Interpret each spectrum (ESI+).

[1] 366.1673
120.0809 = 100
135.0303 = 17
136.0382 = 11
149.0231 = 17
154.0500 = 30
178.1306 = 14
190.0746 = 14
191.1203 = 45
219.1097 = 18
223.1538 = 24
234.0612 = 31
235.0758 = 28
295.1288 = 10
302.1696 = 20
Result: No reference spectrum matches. No confident formula. Low-mass fragments fit 120.0809 C8H10N+. It comes off at 2.5 min.

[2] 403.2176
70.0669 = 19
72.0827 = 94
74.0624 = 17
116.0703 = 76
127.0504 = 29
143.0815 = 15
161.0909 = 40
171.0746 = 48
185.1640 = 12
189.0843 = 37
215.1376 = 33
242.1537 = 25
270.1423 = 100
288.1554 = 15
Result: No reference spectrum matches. No confident formula. Low-mass fragments fit 143.0815 C6H11N2O2+, 116.0703 C5H10NO2+. It comes off at 2.5 min.

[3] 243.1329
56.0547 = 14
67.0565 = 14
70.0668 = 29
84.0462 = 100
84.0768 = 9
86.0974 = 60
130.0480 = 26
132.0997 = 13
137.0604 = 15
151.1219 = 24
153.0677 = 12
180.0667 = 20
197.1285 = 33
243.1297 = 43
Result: Composition C11H19N2O4+; not identified further. A better scan would help confirm this. It comes off at 2.5 min.

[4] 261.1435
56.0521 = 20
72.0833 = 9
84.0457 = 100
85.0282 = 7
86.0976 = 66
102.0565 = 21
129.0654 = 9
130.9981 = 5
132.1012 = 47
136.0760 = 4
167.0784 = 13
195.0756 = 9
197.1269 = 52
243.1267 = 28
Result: Composition C11H21N2O5+; not identified further. A better scan would help confirm this. It comes off at 2.5 min.

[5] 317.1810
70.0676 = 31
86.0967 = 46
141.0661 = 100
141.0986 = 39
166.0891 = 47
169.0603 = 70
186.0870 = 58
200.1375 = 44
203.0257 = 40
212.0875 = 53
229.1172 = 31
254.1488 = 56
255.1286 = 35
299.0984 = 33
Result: Ion formula probably C13H25N4O5+. It comes off at 2.6 min.

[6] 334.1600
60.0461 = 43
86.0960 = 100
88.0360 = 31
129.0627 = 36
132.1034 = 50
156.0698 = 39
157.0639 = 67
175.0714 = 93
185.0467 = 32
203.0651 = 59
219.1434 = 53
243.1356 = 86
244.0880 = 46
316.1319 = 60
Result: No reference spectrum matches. No confident formula. Low-mass fragments fit 86.0960 C5H12N+. It comes off at 2.6 min.

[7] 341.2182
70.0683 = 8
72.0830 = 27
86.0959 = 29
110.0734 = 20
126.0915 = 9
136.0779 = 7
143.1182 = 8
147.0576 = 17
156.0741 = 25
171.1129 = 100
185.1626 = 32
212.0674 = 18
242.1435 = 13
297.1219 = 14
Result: Possibly a dimer of the ion at 171.1129. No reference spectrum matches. No confident formula. Low-mass fragments fit 86.0959 C5H12N+. It comes off at 2.6 min.

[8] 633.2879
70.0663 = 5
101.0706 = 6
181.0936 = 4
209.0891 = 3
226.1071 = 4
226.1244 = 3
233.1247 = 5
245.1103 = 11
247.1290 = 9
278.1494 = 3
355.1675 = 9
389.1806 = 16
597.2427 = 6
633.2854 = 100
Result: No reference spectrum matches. No confident formula. Low-mass fragments fit 101.0706 C4H9N2O+, 70.0663 C4H8N+. It comes off at 2.6 min.

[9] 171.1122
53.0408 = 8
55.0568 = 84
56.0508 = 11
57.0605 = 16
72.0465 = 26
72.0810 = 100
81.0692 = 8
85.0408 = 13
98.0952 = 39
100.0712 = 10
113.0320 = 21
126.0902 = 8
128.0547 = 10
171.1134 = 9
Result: Composition C8H15N2O2+; not identified further. A better scan would help confirm this. It comes off at 2.6 min.

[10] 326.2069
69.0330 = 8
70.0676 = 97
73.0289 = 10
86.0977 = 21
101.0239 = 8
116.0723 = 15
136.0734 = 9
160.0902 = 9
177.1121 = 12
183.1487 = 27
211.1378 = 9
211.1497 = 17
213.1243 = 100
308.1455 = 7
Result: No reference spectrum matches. No confident formula. Low-mass fragments fit 101.0239 C4H5O3+, 73.0289 C3H5O2+. It comes off at 2.6 min.

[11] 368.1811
55.0552 = 14 "C4H7+"
72.0823 = 74
119.0504 = 17 "C8H7O+"
123.0446 = 18 "C7H7O2+"
136.0745 = 73
147.0441 = 13 "C9H7O2+"
159.1126 = 54 "C7H15N2O2+"
165.0546 = 68 "C9H9O3+"
176.1064 = 13 "C11H14NO+"
182.0783 = 100 "C4H12N3O5+"
187.1077 = 26 "C8H15N2O3+"
223.1072 = 41 "C11H15N2O3+"
251.1045 = 17 "C12H15N2O4+"
269.1071 = 97
Result: Tentatively Val-Ser-Tyr, CC(C)C(N)C(=O)NC(CO)C(=O)NC(Cc1ccc(O)cc1)C(=O)O or a related isomer (C17H25N3O6, [M+H]+). Confidence 0.52. It comes off at 2.6 min.
Ranked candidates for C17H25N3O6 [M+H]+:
- Val-Ser-Tyr, CC(C)C(N)C(=O)NC(CO)C(=O)NC(Cc1ccc(O)cc1)C(=O)O 23%
- other 77%

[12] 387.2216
57.0361 = 39
70.0655 = 69 "C4H8N+"
75.0447 = 52 "C3H7O2+"
86.0974 = 45 "C5H12N+"
116.0716 = 53 "C5H10NO2+"
131.0681 = 51
148.0967 = 34 "C6H14NO3+"
149.0814 = 100
158.0946 = 54
173.0902 = 99
175.1164 = 70
196.0730 = 50 "C8H10N3O3+"
254.1559 = 37
370.1729 = 34
Result: Ion formula probably C17H31N4O6+. A better scan would help confirm this. Confidence 0.71. It comes off at 2.6 min.

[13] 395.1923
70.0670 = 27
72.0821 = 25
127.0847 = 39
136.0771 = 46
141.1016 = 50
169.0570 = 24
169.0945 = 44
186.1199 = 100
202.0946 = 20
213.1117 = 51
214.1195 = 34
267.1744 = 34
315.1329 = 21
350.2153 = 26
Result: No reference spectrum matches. No confident formula. It comes off at 2.6 min.

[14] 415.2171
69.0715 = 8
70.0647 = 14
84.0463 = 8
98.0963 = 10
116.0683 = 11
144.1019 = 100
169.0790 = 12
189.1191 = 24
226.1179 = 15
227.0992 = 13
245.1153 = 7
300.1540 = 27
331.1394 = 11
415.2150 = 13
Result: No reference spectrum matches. No confident formula. Low-mass fragments fit 98.0963 C6H12N+, 70.0647 C4H8N+. It comes off at 2.6 min.

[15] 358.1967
69.0723 = 9
70.0659 = 38 "C4H8N+"
84.0455 = 16 "C4H6NO+"
86.0969 = 100 "C5H12N+"
102.0555 = 9 "C4H8NO2+"
116.0698 = 68 "C5H10NO2+"
170.1196 = 3
181.0945 = 5
209.0933 = 7 "C10H13N2O3+"
215.1373 = 79
227.1007 = 46
243.1331 = 48 "C11H19N2O4+"
340.1309 = 6
358.1989 = 3 "precursor"
Result: Tentatively Ile-Glu-Pro, CCC(C)C(N)C(=O)NC(CCC(=O)O)C(=O)N1CCCC1C(=O)O or a related isomer (C16H27N3O6, [M+H]+). Likely class: Carboxylic acids and derivatives. Confidence 0.52. It comes off at 2.6 min.
Ranked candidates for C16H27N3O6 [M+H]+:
- Ile-Glu-Pro, CCC(C)C(N)C(=O)NC(CCC(=O)O)C(=O)N1CCCC1C(=O)O 26%
- Leu-Glu-Pro, CC(C)CC(N)C(=O)NC(CCC(=O)O)C(=O)N1CCCC1C(=O)O 8%
- other 66%

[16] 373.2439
69.0722 = 6
84.0448 = 30 "C4H6NO+"
86.0968 = 88 "C5H12N+"
101.0702 = 5 "C4H9N2O+"
116.0743 = 3
130.0496 = 100 "C5H8NO3+"
147.0758 = 95 "C5H11N2O3+"
199.1809 = 52 "C11H23N2O+"
227.1746 = 16 "C12H23N2O2+"
243.1366 = 8
260.1597 = 51 "C11H22N3O4+"
268.9974 = 9
357.0626 = 4
373.2385 = 11
Result: Tentatively Ile-Ile-Gln, CCC(C)C(N)C(=O)NC(C(=O)NC(CCC(N)=O)C(=O)O)C(C)CC or a related isomer (C17H32N4O5, [M+H]+). Confidence 0.52. It comes off at 2.6 min.
Ranked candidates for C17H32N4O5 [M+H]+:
- Leu-Leu-Gln, CC(C)CC(N)C(=O)NC(CC(C)C)C(=O)NC(CCC(N)=O)C(=O)O 12%
- Ile-Ile-Gln, CCC(C)C(N)C(=O)NC(C(=O)NC(CCC(N)=O)C(=O)O)C(C)CC 9%
- Leu-Ile-Gln, CCC(C)C(NC(=O)C(N)CC(C)C)C(=O)NC(CCC(N)=O)C(=O)O 8%
- Ile-Leu-Gln, CCC(C)C(N)C(=O)NC(CC(C)C)C(=O)NC(CCC(N)=O)C(=O)O 7%
- other 64%

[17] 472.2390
70.0660 = 9 "C4H8N+"
86.0968 = 6 "C5H12N+"
127.0867 = 6 "C6H11N2O+"
148.0591 = 4
155.0804 = 25 "C5H9N5O+•"
171.1123 = 5 "C8H15N2O2+"
205.0821 = 13 "C7H13N2O5+"
240.1719 = 6 "C12H22N3O2+"
268.1655 = 13 "C13H22N3O3+"
318.1632 = 6 "C8H24N5O8+"
325.1881 = 12
328.1582 = 3
454.2548 = 3
472.2397 = 100 "precursor"
Result: Ion formula probably C20H34N5O8+. The call may need more than this one scan. Confidence 0.71. It comes off at 2.6 min.

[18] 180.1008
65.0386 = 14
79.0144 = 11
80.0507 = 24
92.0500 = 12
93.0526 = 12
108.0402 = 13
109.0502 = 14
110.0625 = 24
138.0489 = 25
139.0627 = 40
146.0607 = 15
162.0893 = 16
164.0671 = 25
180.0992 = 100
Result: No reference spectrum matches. No confident formula. Low-mass fragments fit 92.0500 C6H6N+, 65.0386 C5H5+. It comes off at 2.6 min.

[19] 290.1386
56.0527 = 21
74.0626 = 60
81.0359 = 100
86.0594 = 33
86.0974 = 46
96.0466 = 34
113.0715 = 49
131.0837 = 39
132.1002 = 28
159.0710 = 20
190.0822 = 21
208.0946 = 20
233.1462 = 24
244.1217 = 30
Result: Composition C16H20NO4+; not identified further. A better scan would help confirm this. Much of the strong signal is not assigned to this ion. It comes off at 2.6 min.

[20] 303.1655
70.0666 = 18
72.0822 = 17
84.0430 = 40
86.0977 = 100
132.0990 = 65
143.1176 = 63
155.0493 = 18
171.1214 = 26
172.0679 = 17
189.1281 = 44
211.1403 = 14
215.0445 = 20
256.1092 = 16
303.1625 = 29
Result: Ion formula probably C12H23N4O5+. The call may need more than this one scan. It comes off at 2.6 min.

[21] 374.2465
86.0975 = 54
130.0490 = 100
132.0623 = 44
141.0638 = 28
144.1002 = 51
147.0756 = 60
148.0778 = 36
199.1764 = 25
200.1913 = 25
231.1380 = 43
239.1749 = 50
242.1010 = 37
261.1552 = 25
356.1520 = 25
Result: Tentatively Ile-Ile-Gln, CCC(C)C(N)C(=O)NC(C(=O)NC(CCC(N)=O)C(=O)O)C(C)CC or a related isomer (C17H32N4O5, [M+H]+). What was isolated is the M+1 isotope of that ion. Confidence 0.52. It comes off at 2.6 min.

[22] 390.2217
86.0982 = 18
98.0949 = 17
144.1027 = 100 "C7H14NO2+"
145.0761 = 16 "C9H9N2+"
227.0845 = 11
227.1380 = 15 "C11H19N2O3+"
229.1200 = 11 "C10H17N2O4+"
247.1375 = 14
257.1780 = 13
257.1891 = 20 "C16H23N3+•"
269.0013 = 16
283.0474 = 12
372.1570 = 23
372.2150 = 19 "C17H30N3O6+"
Result: Ion C17H32N3O7+, likely [M+H]+ of C17H31N3O7; structure open. A better scan would help confirm this. Confidence 0.82. It comes off at 2.6 min.

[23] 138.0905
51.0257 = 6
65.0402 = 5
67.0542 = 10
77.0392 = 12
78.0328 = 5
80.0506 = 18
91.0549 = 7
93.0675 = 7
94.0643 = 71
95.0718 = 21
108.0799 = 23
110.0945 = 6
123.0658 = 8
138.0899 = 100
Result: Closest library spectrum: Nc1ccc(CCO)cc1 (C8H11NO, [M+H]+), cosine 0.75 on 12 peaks; too weak to name it. Tentative formulas, best first: C8H12NO+ (55% of fragment height). The first would be C8H11NO as [M+H]+. Under C8H12NO+: peaks explained: 108.0799 C7H10N+, 94.0643 C6H8N+, 91.0549 C7H7+, 80.0506 C5H6N+, 77.0392 C6H5+, 67.0542 C5H7+. Losses from the precursor: CH2O to 108.0799. It comes off at 2.6 min.

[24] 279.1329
65.0410 = 4
70.0678 = 25
80.0297 = 2
86.0985 = 2
93.0340 = 5 "C6H5O+"
119.0481 = 3
121.0287 = 11 "C7H5O2+"
136.0760 = 3
149.0232 = 100 "C8H5O3+"
150.0596 = 2
173.0457 = 2
182.0796 = 2
201.0445 = 11
233.1083 = 3
Result: Ion formula probably C14H19N2O4+. Confidence 0.61. It comes off at 2.6 min.

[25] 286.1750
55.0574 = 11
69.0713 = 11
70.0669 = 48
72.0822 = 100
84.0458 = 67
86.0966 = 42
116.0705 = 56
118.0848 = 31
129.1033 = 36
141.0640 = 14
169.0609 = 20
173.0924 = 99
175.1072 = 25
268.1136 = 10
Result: Composition C13H24N3O4+; not identified further. A better scan would help confirm this. It comes off at 2.6 min.

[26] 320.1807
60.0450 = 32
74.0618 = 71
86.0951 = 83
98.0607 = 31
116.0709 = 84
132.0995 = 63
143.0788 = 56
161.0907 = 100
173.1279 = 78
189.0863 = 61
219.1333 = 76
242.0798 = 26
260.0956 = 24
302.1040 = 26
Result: Composition C13H26N3O6+; not identified further. A better scan would help confirm this. It comes off at 2.6 min.

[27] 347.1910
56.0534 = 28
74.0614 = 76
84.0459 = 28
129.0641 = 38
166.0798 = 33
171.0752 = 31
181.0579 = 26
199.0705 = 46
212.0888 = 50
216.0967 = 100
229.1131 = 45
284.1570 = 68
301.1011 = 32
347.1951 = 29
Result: Ion formula probably C14H27N4O6+. A better scan would help confirm this. It comes off at 2.6 min.

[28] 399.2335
70.0660 = 7 "C4H8N+"
86.0977 = 6 "C5H12N+"
116.0710 = 4 "C5H10NO2+"
141.0661 = 5 "C6H9N2O2+"
158.0908 = 12
175.1192 = 9 "C6H15N4O2+"
197.1294 = 11 "C10H17N2O2+"
244.1014 = 4
315.1288 = 14
315.1405 = 4 "C11H19N6O5+"
363.1537 = 6
381.2133 = 4
382.1999 = 7
399.2334 = 100 "precursor"
Result: Ion formula probably C17H31N6O5+. Confidence 0.59. It comes off at 2.6 min.

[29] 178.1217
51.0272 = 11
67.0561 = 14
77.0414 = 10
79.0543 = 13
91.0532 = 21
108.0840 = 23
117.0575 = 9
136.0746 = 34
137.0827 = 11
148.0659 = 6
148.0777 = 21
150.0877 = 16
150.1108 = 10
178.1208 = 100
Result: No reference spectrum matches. No confident formula. Losses from the precursor: C3H6 to 136.0746. Low-mass fragments fit 79.0543 C6H7+. It comes off at 2.7 min.

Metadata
Source given for the study: vinegar
Mass spectrometer: Agilent 5977B,  TripleTOF5600
Material: commercial vinegar
Dataset: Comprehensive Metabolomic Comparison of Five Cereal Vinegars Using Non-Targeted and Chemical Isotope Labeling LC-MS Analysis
